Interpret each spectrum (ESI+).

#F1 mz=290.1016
strong (>30%): 230.0810 [C13H12NO3+ loss of C2H4O2] 290.1013 [C15H16NO5+ (precursor)]
medium (5-30%): 212.0923 258.0764 [C14H12NO4+ loss of CH4O]
weak (<5%): 53.9095 155.0192 160.0757 [C10H10NO+] 174.8978 192.9103 231.0861 248.8998
ID: Best ion formula, uncertain: C15H16NO5+. Elutes at 0.5 min.

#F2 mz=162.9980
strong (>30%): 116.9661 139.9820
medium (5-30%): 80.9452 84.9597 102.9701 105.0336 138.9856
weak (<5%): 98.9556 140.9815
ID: Likely inorganic or metal-containing ion. Elutes at 0.5 min.

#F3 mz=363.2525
strong (>30%): 57.0703 [C4H9+] 149.0232 [C8H5O3+]
medium (5-30%): 83.9357 120.9707 320.1483
ID: [M+H]+ of C22H34O4; probably Diheptyl phthalate, CCCCCCCOC(=O)c1ccccc1C(=O)OCCCCCCC or a near isomer. Class: Benzene and substituted derivatives. Elutes at 0.6 min.
Ranked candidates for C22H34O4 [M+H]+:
- Diisoheptyl phthalate, CC(C)CCCCOC(=O)c1ccccc1C(=O)OCCCCC(C)C (0.30)
- Diheptyl phthalate, CCCCCCCOC(=O)c1ccccc1C(=O)OCCCCCCC (0.16)
- not listed (0.54)

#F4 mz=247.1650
strong (>30%): 71.0494 [C4H7O+] 184.0968 [C9H14NO3+ loss of C2H9NO]
medium (5-30%): 114.0550 [C5H8NO2+] 124.0761 [C7H10NO+] 152.0706 [C8H10NO2+ loss of C3H13NO2] 170.0810 [C8H12NO3+ loss of C3H11NO] 185.1003 224.9272 228.1009
ID: Likely formula C11H19NO4 ([M+NH4]+, ion C11H23N2O4+). Elutes at 0.5 min.

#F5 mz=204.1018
strong (>30%): 204.1019 [C12H14NO2+ (precursor)]
medium (5-30%): 176.1069 [C11H14NO+ loss of CO]
weak (<5%): 177.1101
ID: Likely formula C12H13NO2 ([M+H]+, ion C12H14NO2+). Class: Indoles and derivatives. Elutes at 0.6 min.
Ranked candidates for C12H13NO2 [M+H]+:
- 1-ethyl-5-hydroxy-2-methylindole-3-carbaldehyde, CCn1c(C)c(C=O)c2cc(O)ccc21 (0.37)
- not listed (0.63)

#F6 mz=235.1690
strong (>30%): 235.1691 [C15H23O2+ (precursor)]
medium (5-30%): 57.0703 [C4H9+] 113.9637 179.1069 [C11H15O2+ loss of C4H8]
weak (<5%): 120.0811 123.0436 [C7H7O2+] 142.9973 171.0849 181.0503 189.0066 199.0602
ID: Tentatively 3,5-Ditert-butyl-4-hydroxybenzaldehyde, CC(C)(C)c1cc(C=O)cc(C(C)(C)C)c1O (C15H22O2, [M+H]+). Elutes at 0.5 min.
Ranked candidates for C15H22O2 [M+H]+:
- 3,5-Ditert-butyl-4-hydroxybenzaldehyde, CC(C)(C)c1cc(C=O)cc(C(C)(C)C)c1O (0.53)
- 3,5-Di-tert-butylsalicylaldehyde, CC(C)(C)c1cc(C=O)c(O)c(C(C)(C)C)c1 (0.06)
- not listed (0.41)

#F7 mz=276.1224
strong (>30%): 276.1224 [C15H18NO4+ (precursor)]
medium (5-30%): 114.0549 [C5H8NO2+] 212.0914 [C10H14NO4+ loss of C5H4]
weak (<5%): 59.0774 74.0966 [C4H12N+] 89.1071 142.1514 162.8907 213.0941 214.0857 [C13H12NO2+ loss of C2H6O2] 217.1104 [C13H15NO2+•] 235.1697
ID: Best ion formula, uncertain: C15H18NO4+. Another ion of the same compound would help confirm this. Elutes at 0.5 min.

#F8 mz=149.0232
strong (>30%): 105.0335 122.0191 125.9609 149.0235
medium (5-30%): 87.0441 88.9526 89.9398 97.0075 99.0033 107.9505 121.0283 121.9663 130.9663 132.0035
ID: Best ion formula, uncertain: C8H5O3+. A better scan would help confirm this. Elutes at 0.5 min.

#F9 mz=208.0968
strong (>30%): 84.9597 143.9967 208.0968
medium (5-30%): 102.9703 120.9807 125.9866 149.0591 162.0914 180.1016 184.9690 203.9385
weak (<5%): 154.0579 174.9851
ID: Reads as calcium adduct ion (CaC5H18N3O3+). Elutes at 0.5 min.

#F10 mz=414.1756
strong (>30%): 204.1019 [C12H14NO2+] 222.1126 [C12H16NO3+] 276.1588 [C16H22NO3+]
medium (5-30%): 176.1071 [C11H14NO+] 230.1173 [C14H16NO2+] 277.1622 396.1633 [C19H26NO8+ loss of H2O]
ID: Likely formula C19H27NO9 ([M+H]+, ion C19H28NO9+). Elutes at 0.6 min.

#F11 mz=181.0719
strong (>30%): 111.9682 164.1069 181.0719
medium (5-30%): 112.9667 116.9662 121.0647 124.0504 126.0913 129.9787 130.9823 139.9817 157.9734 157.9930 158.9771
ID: Best ion formula, uncertain: C7H9N4O2+. The call may need more than this one scan. Some main peaks are unassigned, so the spectrum may be mixed. Elutes at 0.6 min.

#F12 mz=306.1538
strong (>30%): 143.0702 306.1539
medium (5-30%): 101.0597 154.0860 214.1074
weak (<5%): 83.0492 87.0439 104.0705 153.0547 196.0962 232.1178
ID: Candidate ion formulas, none certain: C13H24NO7+ (89% of fragment height). If C13H24NO7+: fragments: 232.1178 C10H18NO5+, 214.1074 C10H16NO4+, 196.0962 C10H14NO3+, 154.0860 C8H12NO2+, 153.0547 C8H9O3+, 143.0702 C7H11O3+, 101.0597 C5H9O2+, 87.0439 C4H7O2+, 83.0492 C5H7O+. Elutes at 0.6 min.

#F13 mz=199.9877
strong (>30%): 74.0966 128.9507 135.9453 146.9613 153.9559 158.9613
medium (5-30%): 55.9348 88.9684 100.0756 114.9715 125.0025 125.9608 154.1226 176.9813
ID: Likely inorganic or metal-containing ion. Elutes at 0.5 min.

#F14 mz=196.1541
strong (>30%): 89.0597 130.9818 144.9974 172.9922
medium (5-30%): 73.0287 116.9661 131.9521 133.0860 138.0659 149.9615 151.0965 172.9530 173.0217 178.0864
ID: Best ion formula, uncertain: C8H22NO4+. Some main peaks are unassigned, so the spectrum may be mixed. Elutes at 0.4 min.

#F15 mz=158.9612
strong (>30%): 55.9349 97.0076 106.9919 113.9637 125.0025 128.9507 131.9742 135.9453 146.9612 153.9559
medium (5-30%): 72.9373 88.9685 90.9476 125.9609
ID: Likely inorganic or metal-containing ion. Elutes at 0.4 min.

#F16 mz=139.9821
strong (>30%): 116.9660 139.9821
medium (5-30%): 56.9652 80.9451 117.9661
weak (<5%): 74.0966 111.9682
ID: Likely inorganic or metal-containing ion. A better scan would help confirm this. Elutes at 0.6 min.

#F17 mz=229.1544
strong (>30%): 184.0967 [C9H14NO3+ loss of C2H7N]
medium (5-30%): 71.0493 [C4H7O+] 101.0595 [C5H9O2+] 114.0551 [C5H8NO2+]
weak (<5%): 56.9653 95.0858 [C7H11+] 156.1019 [C8H14NO2+ loss of C3H7NO] 185.1001
ID: Likely formula C11H17NO3 ([M+NH4]+, ion C11H21N2O3+). Elutes at 0.6 min.

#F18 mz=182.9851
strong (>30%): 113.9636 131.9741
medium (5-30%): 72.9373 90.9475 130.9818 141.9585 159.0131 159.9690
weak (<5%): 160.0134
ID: Likely inorganic or metal-containing ion. Elutes at 0.4 min.

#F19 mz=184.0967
strong (>30%): 71.0494 [C4H7O+] 84.9597
medium (5-30%): 102.9701 113.9636 114.0549 [C5H8NO2+ loss of C4H6O] 117.9799 124.0757 [C7H10NO+ loss of C2H4O2] 131.9742 143.9967 152.0705 [C8H10NO2+ loss of CH4O] 184.0969 [C9H14NO3+ (precursor)]
weak (<5%): 162.0076
ID: Ion formula C9H14NO3+; adduct and structure open. A better scan would help confirm this. Elutes at 0.5 min.

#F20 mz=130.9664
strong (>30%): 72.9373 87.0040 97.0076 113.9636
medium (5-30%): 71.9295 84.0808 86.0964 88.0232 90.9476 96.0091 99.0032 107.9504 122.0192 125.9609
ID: Reads as iron adduct ion (FeC2H5NO2+). Elutes at 0.5 min.

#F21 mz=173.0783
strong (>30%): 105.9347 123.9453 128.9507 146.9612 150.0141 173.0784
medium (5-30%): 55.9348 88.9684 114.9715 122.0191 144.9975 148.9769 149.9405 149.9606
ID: Likely inorganic or metal-containing ion. A better scan would help confirm this. Elutes at 0.4 min.

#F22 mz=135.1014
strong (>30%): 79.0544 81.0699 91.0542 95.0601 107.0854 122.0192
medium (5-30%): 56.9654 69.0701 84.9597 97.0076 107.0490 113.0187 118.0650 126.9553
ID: Likely formula C6H14O3 ([M+H]+, ion C6H15O3+). Elutes at 0.4 min.

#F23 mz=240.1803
strong (>30%): 89.0597 [C4H9O2+] 133.0858 195.1226 [C8H19O5+ loss of C2H7N]
medium (5-30%): 107.0702 [C4H11O3+ (piece *OCCOCCO)] 151.0965 [C6H15O4+ (piece *OCCOCCOCCO)] 177.1121 [C8H17O4+ loss of C2H9NO]
weak (<5%): 196.1260
ID: [M+NH4]+ of C10H22O5, probably 3,6,9,12-Tetraoxatetradecan-1-ol, CCOCCOCCOCCOCCO. Class: Organooxygen compounds. Elutes at 0.6 min.
Ranked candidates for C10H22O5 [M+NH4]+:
- 3,6,9,12-Tetraoxatetradecan-1-ol, CCOCCOCCOCCOCCO (0.73)
- not listed (0.27)

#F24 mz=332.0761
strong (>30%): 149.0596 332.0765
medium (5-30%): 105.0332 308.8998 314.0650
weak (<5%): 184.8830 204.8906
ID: Neutral losses: H2O to 314.0650. Candidate ion formulas, none certain: C16H14NO7+ (58% of fragment height). The first would be C16H13NO7 as [M+H]+. If C16H14NO7+: peaks explained: 314.0650 C16H12NO6+, 149.0596 C9H9O2+, 105.0332 C7H5O+. Elutes at 0.5 min.

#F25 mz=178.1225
strong (>30%): 119.0491 [C8H7O+ (piece *CC(=O)c1ccccc1)] 178.1225 [C11H16NO+ (precursor)]
medium (5-30%): 58.0656 [C3H8N+ dimethyliminium] 91.0541 [C7H7+ loss of C4H9NO] 118.0861 155.9745
weak (<5%): 59.0733 73.0287 88.0217 120.0524 131.9742 141.9590 161.0599 173.0224
ID: [M]+ of C11H16NO, probably trimethyl(phenacyl)azanium, C[N+](C)(C)CC(=O)c1ccccc1. A better scan would help confirm this. Elutes at 0.4 min.
Ranked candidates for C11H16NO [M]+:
- trimethyl(phenacyl)azanium, C[N+](C)(C)CC(=O)c1ccccc1 (0.70)
- not listed (0.30)

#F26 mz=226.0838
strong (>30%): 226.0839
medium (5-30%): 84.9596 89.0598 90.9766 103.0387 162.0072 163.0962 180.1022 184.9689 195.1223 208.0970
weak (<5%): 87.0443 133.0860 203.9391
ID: Ion formula C12H13NNaO2+; adduct and structure open. Another ion of the same compound would help confirm this. Elutes at 0.6 min.

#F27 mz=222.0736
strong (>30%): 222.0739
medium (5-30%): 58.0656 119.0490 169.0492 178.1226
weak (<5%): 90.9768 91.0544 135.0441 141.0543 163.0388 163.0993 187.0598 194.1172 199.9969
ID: No annotation. Elutes at 0.6 min.

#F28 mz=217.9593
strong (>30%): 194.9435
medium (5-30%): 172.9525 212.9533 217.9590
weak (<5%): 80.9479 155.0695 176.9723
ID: Likely inorganic or metal-containing ion. Elutes at 0.7 min.

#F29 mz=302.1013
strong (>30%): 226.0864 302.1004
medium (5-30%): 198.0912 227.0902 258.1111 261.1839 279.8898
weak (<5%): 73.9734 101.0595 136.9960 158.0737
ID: Neutral losses: CO2 to 258.1111. Candidate ion formulas, none certain: C16H16NO5+ (65% of fragment height). The first would be C16H15NO5 as [M+H]+. If C16H16NO5+: fragment formulas: 258.1111 C15H16NO3+, 226.0864 C14H12NO2+, 198.0912 C13H12NO+, 101.0595 C5H9O2+. Elutes at 0.5 min.

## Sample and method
MS platform: Q Exactive
Sample: run type: standard; method: C18 RP UHPLC positive, Q Exactive; material: standard mix
Title: Neurogerm Core buffer-stored samples.
Tags: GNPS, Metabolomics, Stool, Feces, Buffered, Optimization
